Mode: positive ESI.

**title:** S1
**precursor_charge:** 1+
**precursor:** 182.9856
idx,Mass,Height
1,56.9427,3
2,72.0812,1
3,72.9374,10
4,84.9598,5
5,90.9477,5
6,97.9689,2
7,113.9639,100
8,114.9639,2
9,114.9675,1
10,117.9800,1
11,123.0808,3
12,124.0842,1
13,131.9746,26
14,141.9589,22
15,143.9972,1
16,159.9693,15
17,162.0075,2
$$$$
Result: Reads as inorganic or metal-containing ion. Confidence 0.80. It comes off at 3.4 min.

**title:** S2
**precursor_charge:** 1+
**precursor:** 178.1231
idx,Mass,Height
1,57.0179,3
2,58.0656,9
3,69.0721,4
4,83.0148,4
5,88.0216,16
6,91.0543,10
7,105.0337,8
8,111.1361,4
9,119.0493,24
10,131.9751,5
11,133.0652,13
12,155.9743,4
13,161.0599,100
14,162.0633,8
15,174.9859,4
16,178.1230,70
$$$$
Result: Composition C11H16NO+; not identified further. This scan alone may not settle the call. It comes off at 3.5 min.

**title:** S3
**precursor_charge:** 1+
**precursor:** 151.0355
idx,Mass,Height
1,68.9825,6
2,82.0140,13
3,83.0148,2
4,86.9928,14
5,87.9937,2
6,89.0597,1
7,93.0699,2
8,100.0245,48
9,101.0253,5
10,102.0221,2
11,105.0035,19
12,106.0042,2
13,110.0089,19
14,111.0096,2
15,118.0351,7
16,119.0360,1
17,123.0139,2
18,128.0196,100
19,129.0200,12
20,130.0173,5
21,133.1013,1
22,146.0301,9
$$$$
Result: Probably not a sample metabolite as such: magnesium adduct ion, MgC5H7N2O2+. Confidence 0.79. It comes off at 3.4 min.

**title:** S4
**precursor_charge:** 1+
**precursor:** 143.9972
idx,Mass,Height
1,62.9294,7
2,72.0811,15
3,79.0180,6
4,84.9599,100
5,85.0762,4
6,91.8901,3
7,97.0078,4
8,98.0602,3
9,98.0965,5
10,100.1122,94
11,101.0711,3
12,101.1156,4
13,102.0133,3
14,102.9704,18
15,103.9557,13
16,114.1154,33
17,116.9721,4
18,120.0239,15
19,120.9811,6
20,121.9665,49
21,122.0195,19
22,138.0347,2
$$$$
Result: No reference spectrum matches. No confident formula. By mass alone: 79.0180 C5H3O+. It comes off at 3.6 min.

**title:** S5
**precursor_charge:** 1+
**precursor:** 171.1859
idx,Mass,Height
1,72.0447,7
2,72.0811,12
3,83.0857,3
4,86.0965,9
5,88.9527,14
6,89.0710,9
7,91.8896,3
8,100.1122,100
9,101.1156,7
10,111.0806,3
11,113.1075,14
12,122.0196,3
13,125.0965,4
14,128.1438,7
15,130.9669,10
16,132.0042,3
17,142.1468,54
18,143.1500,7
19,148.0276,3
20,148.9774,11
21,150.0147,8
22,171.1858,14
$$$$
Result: Likely formula C10H22N2 ([M+H]+, ion C10H23N2+). Confidence 0.88. It comes off at 3.6 min.
Peaks: 72.0811 C4H10N+ loss of C6H13N | 86.0965 C5H12N+ loss of C5H11N | 100.1122 C6H14N+ loss of C4H9N | 113.1075 C6H13N2+ loss of C4H10 | 128.1438 C8H18N+ loss of C2H5N | 171.1858 C10H23N2+ (precursor)
Structure candidates for C10H22N2 [M+H]+, most likely first: N,N,N',N'-tetraethylethene-1,2-diamine, CCN(C=CN(CC)CC)CC (0.17) | none of these (0.83)

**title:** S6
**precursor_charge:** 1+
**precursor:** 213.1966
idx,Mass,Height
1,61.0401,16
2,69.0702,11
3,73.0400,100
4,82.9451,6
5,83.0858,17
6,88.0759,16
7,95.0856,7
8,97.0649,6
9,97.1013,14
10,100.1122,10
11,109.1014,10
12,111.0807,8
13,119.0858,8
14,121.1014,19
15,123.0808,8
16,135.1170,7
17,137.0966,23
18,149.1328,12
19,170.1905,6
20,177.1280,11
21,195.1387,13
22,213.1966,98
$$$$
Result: Likely formula C12H24N2O ([M+H]+, ion C12H25N2O+). Confidence 0.84. It comes off at 3.6 min.
Peaks: 69.0702 C5H9+ | 73.0400 C2H5N2O+ | 83.0858 C6H11+ | 88.0759 C4H10NO+ | 95.0856 C7H11+ | 97.0649 C6H9O+ | 97.1013 C7H13+ | 100.1122 C6H14N+ | 109.1014 C8H13+ | 111.0807 C7H11O+ | 121.1014 C9H13+ loss of C3H12N2O | 135.1170 C10H15+ loss of C2H10N2O | 149.1328 C11H17+ loss of CH8N2O | 170.1905 C11H24N+ loss of HNCO | 213.1966 C12H25N2O+ (precursor)

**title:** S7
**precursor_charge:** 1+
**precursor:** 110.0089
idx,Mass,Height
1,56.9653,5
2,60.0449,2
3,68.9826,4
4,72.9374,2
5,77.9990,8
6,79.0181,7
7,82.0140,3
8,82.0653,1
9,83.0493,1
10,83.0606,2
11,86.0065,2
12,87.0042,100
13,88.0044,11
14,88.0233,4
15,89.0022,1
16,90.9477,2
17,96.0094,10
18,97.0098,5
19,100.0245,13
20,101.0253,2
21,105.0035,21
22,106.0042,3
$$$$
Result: Probably not a sample metabolite as such: magnesium adduct ion, MgC3H4NO2+. Confidence 0.94. It comes off at 3.5 min.

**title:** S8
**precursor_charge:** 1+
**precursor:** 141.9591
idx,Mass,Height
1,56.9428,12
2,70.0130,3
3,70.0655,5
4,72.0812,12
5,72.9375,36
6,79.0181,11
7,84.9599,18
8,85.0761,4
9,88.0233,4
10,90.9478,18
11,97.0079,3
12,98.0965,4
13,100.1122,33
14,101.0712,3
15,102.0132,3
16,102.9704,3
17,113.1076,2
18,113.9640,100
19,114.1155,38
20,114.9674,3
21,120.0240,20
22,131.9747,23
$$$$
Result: Reads as inorganic or metal-containing ion. Confidence 0.80. It comes off at 3.5 min.

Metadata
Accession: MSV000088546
